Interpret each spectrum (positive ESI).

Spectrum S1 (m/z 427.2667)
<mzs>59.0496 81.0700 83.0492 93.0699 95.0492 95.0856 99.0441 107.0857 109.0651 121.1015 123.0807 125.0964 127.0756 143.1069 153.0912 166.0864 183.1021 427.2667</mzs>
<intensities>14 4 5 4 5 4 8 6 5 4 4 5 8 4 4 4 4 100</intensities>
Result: Low-mass fragments fit 153.0912 C9H13O2+, 143.1069 C8H15O2+, 127.0756 C7H11O2+, 125.0964 C8H13O+, 123.0807 C8H11O+, 121.1015 C9H13+, 109.0651 C7H9O+, 107.0857 C8H11+, 99.0441 C5H7O2+, 95.0856 C7H11+, 95.0492 C6H7O+, 93.0699 C7H9+, 83.0492 C5H7O+, 81.0700 C6H9+, 59.0496 C3H7O+. No formula scored well. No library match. Retention 221 s.

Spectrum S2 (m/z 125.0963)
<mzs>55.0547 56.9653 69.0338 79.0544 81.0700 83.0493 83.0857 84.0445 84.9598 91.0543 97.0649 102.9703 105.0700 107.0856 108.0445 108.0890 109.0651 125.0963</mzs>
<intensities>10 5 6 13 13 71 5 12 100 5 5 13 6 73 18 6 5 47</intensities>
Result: Ion C8H13O+, likely [M+H]+ of C8H12O; structure open. Retention 221 s.
Peak assignments: 55.0547 C4H7+ (C4H6O lost); 69.0338 C4H5O+ (C4H8 lost); 79.0544 C6H7+ (C2H6O lost); 81.0700 C6H9+ (C2H4O lost); 83.0493 C5H7O+ (C3H6 lost); 83.0857 C6H11+ (C2H2O lost); 91.0543 C7H7+ (CH6O lost); 97.0649 C6H9O+ (C2H4 lost); 107.0856 C8H11+ (H2O lost); 109.0651 C7H9O+ (CH4 lost); 125.0963 C8H13O+ (precursor)

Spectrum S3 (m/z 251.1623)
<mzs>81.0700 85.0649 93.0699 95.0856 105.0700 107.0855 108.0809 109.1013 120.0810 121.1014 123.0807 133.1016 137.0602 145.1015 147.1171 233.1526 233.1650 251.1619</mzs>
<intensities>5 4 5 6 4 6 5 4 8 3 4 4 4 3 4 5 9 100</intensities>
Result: Mass differences fit H2O to 233.1526. Low-mass fragments fit 109.1013 C8H13+, 107.0855 C8H11+, 95.0856 C7H11+, 93.0699 C7H9+, 85.0649 C5H9O+, 81.0700 C6H9+. No formula scored well. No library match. Retention 222 s.

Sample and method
Organism or sample type: Homo sapiens
Mass spectrometer: Q Exactive
Study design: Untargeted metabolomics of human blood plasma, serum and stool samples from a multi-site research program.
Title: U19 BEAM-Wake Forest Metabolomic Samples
